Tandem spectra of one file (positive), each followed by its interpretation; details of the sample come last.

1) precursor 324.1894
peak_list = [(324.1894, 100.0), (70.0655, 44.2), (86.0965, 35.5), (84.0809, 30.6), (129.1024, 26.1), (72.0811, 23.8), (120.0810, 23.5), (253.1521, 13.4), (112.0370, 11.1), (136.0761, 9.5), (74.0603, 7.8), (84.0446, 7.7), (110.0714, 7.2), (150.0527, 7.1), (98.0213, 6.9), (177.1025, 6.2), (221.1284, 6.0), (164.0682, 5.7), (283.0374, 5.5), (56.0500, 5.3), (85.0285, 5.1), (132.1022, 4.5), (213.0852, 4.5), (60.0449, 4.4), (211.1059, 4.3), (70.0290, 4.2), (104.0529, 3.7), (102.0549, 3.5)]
Best ion formula, uncertain: C14H27N3NaO4+. (p = 0.57). Retention time: 0.9 min.
Peak assignments: 324.1894 = C14H27N3NaO4+ precursor; 253.1521 = C11H22N2NaO3+ loss of C3H5NO; 221.1284 = C12H17N2O2+ loss of C2H10NNaO2; 213.0852 = C7H14N2NaO4+ loss of C7H13N; 211.1059 = C8H16N2NaO3+ loss of C6H11NO; 177.1025 = C10H13N2O+ loss of C4H14NNaO3; 164.0682 = C7H11NNaO2+ loss of C7H16N2O2; 150.0527 = C6H9NNaO2+ loss of C8H18N2O2; 136.0761 = C8H10NO+ loss of C6H17N2NaO3; 132.1022 = C6H14NO2+ loss of C8H13N2NaO2; 120.0810 = C8H10N+; 112.0370 = C3H7NNaO2+; 110.0714 = C5H8N3+; 102.0549 = C4H8NO2+; 98.0213 = C2H5NNaO2+; 86.0965 = C5H12N+; 85.0285 = C4H5O2+; 84.0809 = C5H10N+; 84.0446 = C4H6NO+; 74.0603 = C3H8NO+; 72.0811 = C4H10N+; 70.0655 = C4H8N+; 70.0290 = C3H4NO+; 60.0449 = C2H6NO+; 56.0500 = C3H6N+

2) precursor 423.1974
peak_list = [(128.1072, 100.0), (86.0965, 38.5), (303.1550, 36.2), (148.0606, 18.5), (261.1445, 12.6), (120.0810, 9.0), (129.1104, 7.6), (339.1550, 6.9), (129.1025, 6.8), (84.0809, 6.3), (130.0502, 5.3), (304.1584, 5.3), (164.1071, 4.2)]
[M+H]+ of C17H30N2O10; a weak lead is N-Fructosyl isoleucylglutamate, CCC(C)C(NCC1(O)OCC(O)C(O)C1O)C(=O)NC(CCC(=O)O)C(=O)O or something close to it. Class: Carboxylic acids and derivatives. (p = 0.55). Retention time: 1.0 min.
Peak assignments: 339.1550 = C16H23N2O6+ loss of CH8O4; 303.1550 = C13H23N2O6+ loss of C4H8O4; 261.1445 = C11H21N2O5+ loss of C6H10O5; 164.1071 = C10H14NO+; 148.0606 = C5H10NO4+; 130.0502 = C5H8NO3+; 128.1072 = C7H14NO+; 120.0810 = C8H10N+; 86.0965 = C5H12N+; 84.0809 = C5H10N+
Candidates for C17H30N2O10 [M+H]+, with the chance of each: N-Fructosyl isoleucylglutamate, CCC(C)C(NCC1(O)OCC(O)C(O)C1O)C(=O)NC(CCC(=O)O)C(=O)O: 0.17; not listed: 0.83

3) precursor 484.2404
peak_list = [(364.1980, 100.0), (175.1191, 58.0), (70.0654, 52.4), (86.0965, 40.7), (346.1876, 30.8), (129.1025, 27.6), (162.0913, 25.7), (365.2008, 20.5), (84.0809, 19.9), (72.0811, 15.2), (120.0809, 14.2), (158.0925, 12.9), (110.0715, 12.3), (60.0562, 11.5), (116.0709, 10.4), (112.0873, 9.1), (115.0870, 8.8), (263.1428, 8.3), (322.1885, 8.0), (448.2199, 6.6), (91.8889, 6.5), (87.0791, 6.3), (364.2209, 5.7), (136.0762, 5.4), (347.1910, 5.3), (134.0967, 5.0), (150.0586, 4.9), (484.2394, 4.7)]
Best ion formula, uncertain: C21H34N5O8+. Another ion of the same compound would help confirm this. (p = 0.58). Retention time: 1.0 min.
Peak assignments: 484.2394 = C21H34N5O8+ precursor; 448.2199 = C21H30N5O6+ loss of 2 H2O; 322.1885 = C15H24N5O3+ loss of C6H10O5; 175.1191 = C6H15N4O2+; 162.0913 = C10H12NO+; 158.0925 = C6H12N3O2+; 136.0762 = C8H10NO+; 134.0967 = C9H12N+; 120.0809 = C8H10N+; 116.0709 = C5H10NO2+; 115.0870 = C5H11N2O+; 112.0873 = C5H10N3+; 110.0715 = C5H8N3+; 86.0965 = C5H12N+; 84.0809 = C5H10N+; 72.0811 = C4H10N+; 70.0654 = C4H8N+

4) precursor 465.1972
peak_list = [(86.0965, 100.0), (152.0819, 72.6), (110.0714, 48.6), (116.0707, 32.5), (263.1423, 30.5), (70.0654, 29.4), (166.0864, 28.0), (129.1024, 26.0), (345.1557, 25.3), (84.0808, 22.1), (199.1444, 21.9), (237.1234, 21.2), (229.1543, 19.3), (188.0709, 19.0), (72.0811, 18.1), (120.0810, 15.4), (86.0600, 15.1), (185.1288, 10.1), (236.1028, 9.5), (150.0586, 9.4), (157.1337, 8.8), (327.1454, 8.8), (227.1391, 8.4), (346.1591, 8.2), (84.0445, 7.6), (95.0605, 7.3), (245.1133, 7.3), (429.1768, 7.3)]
Likely formula C21H28N4O8 ([M+H]+, ion C21H29N4O8+). Class: Carboxylic acids and derivatives. (p = 0.86). Retention time: 1.0 min.
Peak assignments: 429.1768 = C21H25N4O6+ loss of 2 H2O; 327.1454 = C17H19N4O3+ loss of C4H10O5; 245.1133 = C10H17N2O5+; 237.1234 = C12H17N2O3+; 236.1028 = C11H14N3O3+; 229.1543 = C11H21N2O3+; 227.1391 = C11H19N2O3+; 199.1444 = C10H19N2O2+; 188.0709 = C11H10NO2+; 185.1288 = C9H17N2O2+; 166.0864 = C9H12NO2+; 157.1337 = C8H17N2O+; 152.0819 = C7H10N3O+; 120.0810 = C8H10N+; 116.0707 = C5H10NO2+; 110.0714 = C5H8N3+; 95.0605 = C5H7N2+; 86.0965 = C5H12N+; 86.0600 = C4H8NO+; 84.0808 = C5H10N+; 84.0445 = C4H6NO+; 72.0811 = C4H10N+; 70.0654 = C4H8N+

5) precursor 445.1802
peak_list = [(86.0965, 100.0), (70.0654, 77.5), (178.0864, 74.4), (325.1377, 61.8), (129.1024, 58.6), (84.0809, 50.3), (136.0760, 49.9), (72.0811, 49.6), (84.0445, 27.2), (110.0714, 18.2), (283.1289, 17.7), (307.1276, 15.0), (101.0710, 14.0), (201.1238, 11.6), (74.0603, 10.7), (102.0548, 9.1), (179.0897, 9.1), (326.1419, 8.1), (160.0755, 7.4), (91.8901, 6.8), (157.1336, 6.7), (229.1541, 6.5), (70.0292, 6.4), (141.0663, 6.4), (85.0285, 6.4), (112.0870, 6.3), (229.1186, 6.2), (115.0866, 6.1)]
Best ion formula, uncertain: C19H29N2O10+. This scan alone may not settle the call. (p = 0.59). Retention time: 1.0 min.
Peak assignments: 283.1289 = C13H19N2O5+ loss of C6H10O5; 229.1541 = C11H21N2O3+; 229.1186 = C10H17N2O4+; 201.1238 = C9H17N2O3+; 178.0864 = C10H12NO2+; 160.0755 = C10H10NO+; 157.1336 = C8H17N2O+; 141.0663 = C6H9N2O2+; 136.0760 = C8H10NO+; 115.0866 = C5H11N2O+; 102.0548 = C4H8NO2+; 101.0710 = C4H9N2O+; 86.0965 = C5H12N+; 85.0285 = C4H5O2+; 84.0809 = C5H10N+; 84.0445 = C4H6NO+; 74.0603 = C3H8NO+; 72.0811 = C4H10N+; 70.0654 = C4H8N+; 70.0292 = C3H4NO+

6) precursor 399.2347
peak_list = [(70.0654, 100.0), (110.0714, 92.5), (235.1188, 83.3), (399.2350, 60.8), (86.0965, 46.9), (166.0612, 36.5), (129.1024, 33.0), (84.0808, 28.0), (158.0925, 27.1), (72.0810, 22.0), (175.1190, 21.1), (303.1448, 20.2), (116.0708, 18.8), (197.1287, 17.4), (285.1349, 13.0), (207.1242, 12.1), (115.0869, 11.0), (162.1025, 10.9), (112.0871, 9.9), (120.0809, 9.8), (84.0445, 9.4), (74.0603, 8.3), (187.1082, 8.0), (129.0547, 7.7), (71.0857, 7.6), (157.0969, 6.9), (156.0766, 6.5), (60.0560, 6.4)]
[M+H]+ of C17H30N6O5; a weak lead is Pyroglutamylisoleucylarginine, CCC(C)C(NC(=O)C1CCC(=O)N1)C(=O)NC(CCCN=C(N)N)C(=O)O or something close to it. (p = 0.51). Retention time: 1.0 min.
Peak assignments: 399.2350 = C17H31N6O5+ precursor; 303.1448 = C15H19N4O3+ loss of C2H12N2O2; 285.1349 = C15H17N4O2+ loss of C2H14N2O3; 235.1188 = C11H15N4O2+ loss of C6H16N2O3; 207.1242 = C10H15N4O+ loss of C7H16N2O4; 197.1287 = C10H17N2O2+; 187.1082 = C8H15N2O3+; 175.1190 = C6H15N4O2+; 166.0612 = C7H8N3O2+; 162.1025 = C9H12N3+; 158.0925 = C6H12N3O2+; 157.0969 = C7H13N2O2+; 156.0766 = C6H10N3O2+; 129.0547 = C6H9O3+; 120.0809 = C8H10N+; 116.0708 = C5H10NO2+; 115.0869 = C5H11N2O+; 112.0871 = C5H10N3+; 110.0714 = C5H8N3+; 86.0965 = C5H12N+; 84.0808 = C5H10N+; 84.0445 = C4H6NO+; 74.0603 = C3H8NO+; 72.0810 = C4H10N+; 71.0857 = C5H11+; 70.0654 = C4H8N+

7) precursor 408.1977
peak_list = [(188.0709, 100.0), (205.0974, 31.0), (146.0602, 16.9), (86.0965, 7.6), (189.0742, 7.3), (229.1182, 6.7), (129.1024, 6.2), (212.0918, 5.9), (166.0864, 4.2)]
Likely formula C16H29N3O9 ([M+H]+, ion C16H30N3O9+). This scan alone may not settle the call. (p = 0.91). Retention time: 1.0 min.
Peak assignments: 229.1182 = C10H17N2O4+ loss of C6H13NO5; 212.0918 = C10H14NO4+ loss of C6H16N2O5; 205.0974 = C11H13N2O2+; 188.0709 = C11H10NO2+; 166.0864 = C9H12NO2+; 146.0602 = C9H8NO+; 86.0965 = C5H12N+
Candidates for C16H29N3O9 [M+H]+, with the chance of each: CC(C)CC(NC(=O)C(N)CC(=O)NC1OC(CO)C(O)C(O)C1O)C(=O)O (in silico): 0.10; CCC(C)C(NC(=O)C(N)CC(=O)NC1OC(CO)C(O)C(O)C1O)C(=O)O (in silico): 0.03; not listed: 0.87

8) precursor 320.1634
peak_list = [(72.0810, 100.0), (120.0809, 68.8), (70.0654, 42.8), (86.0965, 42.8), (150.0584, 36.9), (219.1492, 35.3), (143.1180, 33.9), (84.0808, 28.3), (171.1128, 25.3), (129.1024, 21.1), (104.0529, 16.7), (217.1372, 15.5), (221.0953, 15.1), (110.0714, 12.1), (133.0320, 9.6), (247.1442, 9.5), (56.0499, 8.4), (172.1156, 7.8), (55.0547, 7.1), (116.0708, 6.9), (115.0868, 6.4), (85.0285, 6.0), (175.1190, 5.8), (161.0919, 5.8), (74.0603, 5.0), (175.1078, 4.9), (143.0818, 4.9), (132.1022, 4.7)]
Likely formula C13H25N3O4S ([M+H]+, ion C13H26N3O4S+). (p = 1.00). Retention time: 1.0 min.
Peak assignments: 221.0953 = C8H17N2O3S+ loss of C5H9NO; 219.1492 = C13H19N2O+ loss of H7NO3S; 217.1372 = C10H21N2OS+ loss of C3H5NO3; 175.1078 = C7H15N2O3+ loss of C6H11NOS; 171.1128 = C8H15N2O2+ loss of C5H11NO2S; 161.0919 = C6H13N2O3+ loss of C7H13NOS; 150.0584 = C5H12NO2S+ loss of C8H14N2O2; 143.1180 = C7H15N2O+ loss of C6H11NO3S; 143.0818 = C6H11N2O2+ loss of C7H15NO2S; 133.0320 = C5H9O2S+ loss of C8H17N3O2; 132.1022 = C6H14NO2+ loss of C7H12N2O2S; 120.0809 = C8H10N+; 116.0708 = C5H10NO2+; 115.0868 = C5H11N2O+; 110.0714 = C5H8N3+; 104.0529 = C4H10NS+; 86.0965 = C5H12N+; 85.0285 = C4H5O2+; 84.0808 = C5H10N+; 74.0603 = C3H8NO+; 72.0810 = C4H10N+; 70.0654 = C4H8N+; 56.0499 = C3H6N+; 55.0547 = C4H7+
Candidates for C13H25N3O4S [M+H]+, with the chance of each: Val-Ala-Met, CSCCC(NC(=O)C(C)NC(=O)C(N)C(C)C)C(=O)O: 0.28; not listed: 0.72

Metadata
Organism or sample type: Enterococcus faecium
Acquired on: Q Exactive
Preparation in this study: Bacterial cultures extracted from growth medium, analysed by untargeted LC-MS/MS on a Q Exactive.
Run details: material: bacterial culture; strain: G000174395 | Enterococcus faecium TX1330; treatment: no bile acids (control); time: 0 h
Project: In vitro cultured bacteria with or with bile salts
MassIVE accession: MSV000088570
